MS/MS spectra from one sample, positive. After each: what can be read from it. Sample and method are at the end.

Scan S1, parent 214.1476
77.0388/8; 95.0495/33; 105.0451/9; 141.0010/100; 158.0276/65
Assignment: Unknown. The spectrum may be mixed. RT = 630 s Energy setting: 30.

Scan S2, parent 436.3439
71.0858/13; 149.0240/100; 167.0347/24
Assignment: Likely formula C26H42O4 ([M+NH4]+, ion C26H46NO4+). RT = 630 s Energy setting: 30.
Possible structures for C26H42O4 [M+NH4]+ (probability): Dinonyl phthalate, CCCCCCCCCOC(=O)c1ccccc1C(=O)OCCCCCCCCC 0.11; Octyl decyl phthalate, CCCCCCCCCCOC(=O)c1ccccc1C(=O)OCCCCCCCC 0.05; 1-O-heptyl 2-O-undecyl benzene-1,2-dicarboxylate, CCCCCCCCCCCOC(=O)c1ccccc1C(=O)OCCCCCCC 0.04; bis(2-ethylheptyl) benzene-1,2-dicarboxylate, CCCCCC(CC)COC(=O)c1ccccc1C(=O)OCC(CC)CCCCC 0.03; something else 0.77
Peak formulas, by exact mass: m/z 71.0858 C5H11+; m/z 149.0240 C8H5O3+; m/z 167.0347 C8H7O4+

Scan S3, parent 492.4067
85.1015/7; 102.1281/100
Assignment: Tentative composition C30H54NO4+. RT = 632 s Energy setting: 30.
Peak formulas, by exact mass: m/z 85.1015 C6H13+; m/z 102.1281 C6H16N+

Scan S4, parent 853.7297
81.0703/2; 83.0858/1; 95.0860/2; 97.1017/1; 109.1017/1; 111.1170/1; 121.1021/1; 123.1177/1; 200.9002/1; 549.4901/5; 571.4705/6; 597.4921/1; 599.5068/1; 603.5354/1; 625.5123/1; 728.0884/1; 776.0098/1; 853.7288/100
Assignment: Likely formula C53H98O6 ([M+Na]+, ion C53H98NaO6+). Class: Glycerolipids. RT = 633 s Energy setting: 30.
Peak formulas, by exact mass: m/z 81.0703 C6H9+; m/z 83.0858 C6H11+; m/z 95.0860 C7H11+; m/z 97.1017 C7H13+; m/z 109.1017 C8H13+; m/z 111.1170 C8H15+; m/z 121.1021 C9H13+; m/z 123.1177 C9H15+; m/z 549.4901 C35H65O4+; m/z 571.4705 C35H64NaO4+; m/z 599.5068 C39H67O4+; m/z 853.7288 C53H98NaO6+ precursor

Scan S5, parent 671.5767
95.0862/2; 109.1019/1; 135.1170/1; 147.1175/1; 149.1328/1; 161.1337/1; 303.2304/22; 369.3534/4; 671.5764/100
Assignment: Tentatively the lipid CE 18:2 (C45H76O2, [M+Na]+). RT = 633 s Energy setting: 30.
Peak formulas, by exact mass: m/z 95.0862 C7H11+; m/z 109.1019 C8H13+; m/z 135.1170 C10H15+; m/z 147.1175 C11H15+; m/z 149.1328 C11H17+; m/z 161.1337 C12H17+; m/z 303.2304 C18H32NaO2+; m/z 369.3534 C27H45+; m/z 671.5764 C45H76NaO2+ precursor

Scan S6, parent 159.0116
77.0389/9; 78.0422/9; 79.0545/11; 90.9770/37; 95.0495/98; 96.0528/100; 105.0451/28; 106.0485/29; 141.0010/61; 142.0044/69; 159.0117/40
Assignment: Composition C6H7O3S+; not identified further. Some main peaks are unassigned, so the spectrum may be mixed. The spectrum may be mixed. RT = 635 s Energy setting: 30.

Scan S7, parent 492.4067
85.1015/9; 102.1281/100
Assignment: Tentative composition C30H54NO4+. RT = 637 s Energy setting: 30.
Peak formulas, by exact mass: m/z 85.1015 C6H13+; m/z 102.1281 C6H16N+

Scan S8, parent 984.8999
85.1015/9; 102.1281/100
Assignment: Tentative composition C63H118NO6+. RT = 638 s Energy setting: 30.
Peak formulas, by exact mass: m/z 85.1015 C6H13+

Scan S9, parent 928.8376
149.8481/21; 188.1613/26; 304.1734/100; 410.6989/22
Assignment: Tentative composition C59H110NO6+. This scan alone may not settle the call. RT = 640 s Energy setting: 30.

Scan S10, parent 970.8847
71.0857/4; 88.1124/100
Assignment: Composition C62H116NO6+; not identified further. RT = 640 s Energy setting: 30.
Peak formulas, by exact mass: m/z 71.0857 C5H11+

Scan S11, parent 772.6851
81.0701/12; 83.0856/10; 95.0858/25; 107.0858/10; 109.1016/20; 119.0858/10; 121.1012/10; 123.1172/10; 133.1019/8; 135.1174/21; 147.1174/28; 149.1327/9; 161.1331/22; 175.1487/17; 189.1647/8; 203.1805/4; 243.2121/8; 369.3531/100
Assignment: By mass alone: 161.1331 C12H17+, 149.1327 C11H17+, 147.1174 C11H15+, 135.1174 C10H15+, 133.1019 C10H13+, 123.1172 C9H15+, 121.1012 C9H13+, 119.0858 C9H11+, 109.1016 C8H13+, 107.0858 C8H11+, 95.0858 C7H11+, 83.0856 C6H11+, 81.0701 C6H9+. RT = 642 s Energy setting: 30.

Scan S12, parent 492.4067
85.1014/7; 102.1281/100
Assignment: Tentative composition C30H54NO4+. RT = 643 s Energy setting: 30.
Peak formulas, by exact mass: m/z 85.1014 C6H13+

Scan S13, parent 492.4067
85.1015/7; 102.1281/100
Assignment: Tentative composition C30H54NO4+. RT = 645 s Energy setting: 30.
Peak formulas, by exact mass: m/z 85.1015 C6H13+; m/z 102.1281 C6H16N+

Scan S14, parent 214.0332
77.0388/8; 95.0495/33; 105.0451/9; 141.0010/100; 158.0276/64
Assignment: Unknown. The spectrum may be mixed. RT = 647 s Energy setting: 30.

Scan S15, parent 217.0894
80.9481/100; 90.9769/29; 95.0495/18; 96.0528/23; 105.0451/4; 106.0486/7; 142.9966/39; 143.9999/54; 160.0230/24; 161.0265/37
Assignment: Precursor loses C4H8 to 161.0265. By mass alone: 95.0495 C6H7O+. RT = 650 s Energy setting: 30.

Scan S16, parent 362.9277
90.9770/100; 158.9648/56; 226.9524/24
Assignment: Likely inorganic or metal-containing ion. RT = 650 s Energy setting: 30.

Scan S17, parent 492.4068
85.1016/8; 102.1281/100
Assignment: Tentative composition C30H54NO4+. RT = 651 s Energy setting: 30.
Peak formulas, by exact mass: m/z 85.1016 C6H13+; m/z 102.1281 C6H16N+

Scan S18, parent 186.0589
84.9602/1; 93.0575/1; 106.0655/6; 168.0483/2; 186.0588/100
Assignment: Tentative composition C8H12NO2S+. The call may need more than this one scan. RT = 651 s Energy setting: 30.
Peak formulas, by exact mass: m/z 93.0575 C6H7N+•; m/z 106.0655 C7H8N+ (CH4O2S lost); m/z 168.0483 C8H10NOS+ (H2O lost); m/z 186.0588 C8H12NO2S+ precursor

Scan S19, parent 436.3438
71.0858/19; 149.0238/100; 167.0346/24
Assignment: Likely formula C26H42O4 ([M+NH4]+, ion C26H46NO4+). RT = 655 s Energy setting: 30.
Possible structures for C26H42O4 [M+NH4]+ (probability): Dinonyl phthalate, CCCCCCCCCOC(=O)c1ccccc1C(=O)OCCCCCCCCC 0.11; Octyl decyl phthalate, CCCCCCCCCCOC(=O)c1ccccc1C(=O)OCCCCCCCC 0.05; 1-O-heptyl 2-O-undecyl benzene-1,2-dicarboxylate, CCCCCCCCCCCOC(=O)c1ccccc1C(=O)OCCCCCCC 0.04; bis(2-ethylheptyl) benzene-1,2-dicarboxylate, CCCCCC(CC)COC(=O)c1ccccc1C(=O)OCC(CC)CCCCC 0.03; something else 0.77
Peak formulas, by exact mass: m/z 71.0858 C5H11+; m/z 149.0238 C8H5O3+; m/z 167.0346 C8H7O4+

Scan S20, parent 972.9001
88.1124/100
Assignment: Tentative composition C62H118NO6+. RT = 657 s Energy setting: 30.

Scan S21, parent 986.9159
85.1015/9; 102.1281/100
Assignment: Tentative composition C63H120NO6+. Class: Glycerolipids. RT = 658 s Energy setting: 30.
Peak formulas, by exact mass: m/z 85.1015 C6H13+

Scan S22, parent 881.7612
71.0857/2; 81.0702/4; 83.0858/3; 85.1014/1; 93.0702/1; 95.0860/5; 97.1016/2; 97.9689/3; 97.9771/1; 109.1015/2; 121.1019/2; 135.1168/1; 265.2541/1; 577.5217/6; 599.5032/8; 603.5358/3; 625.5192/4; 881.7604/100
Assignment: Likely formula C55H102O6 ([M+Na]+, ion C55H102NaO6+). Class: Glycerolipids. RT = 658 s Energy setting: 30.
Peak formulas, by exact mass: m/z 71.0857 C5H11+; m/z 81.0702 C6H9+; m/z 83.0858 C6H11+; m/z 85.1014 C6H13+; m/z 93.0702 C7H9+; m/z 95.0860 C7H11+; m/z 97.1016 C7H13+; m/z 109.1015 C8H13+; m/z 121.1019 C9H13+; m/z 135.1168 C10H15+; m/z 265.2541 C18H33O+; m/z 577.5217 C37H69O4+; m/z 599.5032 C37H68NaO4+; m/z 625.5192 C39H70NaO4+; m/z 881.7604 C55H102NaO6+ precursor

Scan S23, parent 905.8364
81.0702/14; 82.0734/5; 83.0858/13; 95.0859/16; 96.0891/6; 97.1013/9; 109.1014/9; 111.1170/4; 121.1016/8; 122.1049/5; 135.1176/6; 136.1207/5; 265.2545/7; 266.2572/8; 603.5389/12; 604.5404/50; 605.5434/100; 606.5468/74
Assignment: By mass alone: 135.1176 C10H15+, 121.1016 C9H13+, 109.1014 C8H13+, 97.1013 C7H13+, 95.0859 C7H11+, 83.0858 C6H11+, 81.0702 C6H9+. RT = 659 s Energy setting: 30.

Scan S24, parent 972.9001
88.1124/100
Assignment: Tentative composition C62H118NO6+. RT = 660 s Energy setting: 30.

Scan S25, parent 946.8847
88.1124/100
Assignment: Tentative composition C60H116NO6+. RT = 660 s Energy setting: 30.

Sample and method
Acquired on: Thermo Q Exactive Plus Orbitrap
Study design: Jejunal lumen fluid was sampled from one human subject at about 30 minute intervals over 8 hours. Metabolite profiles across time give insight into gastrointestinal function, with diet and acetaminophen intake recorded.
Sample: method: CSH, positive mode; run type: pooled QC; material: Jejunum
Title: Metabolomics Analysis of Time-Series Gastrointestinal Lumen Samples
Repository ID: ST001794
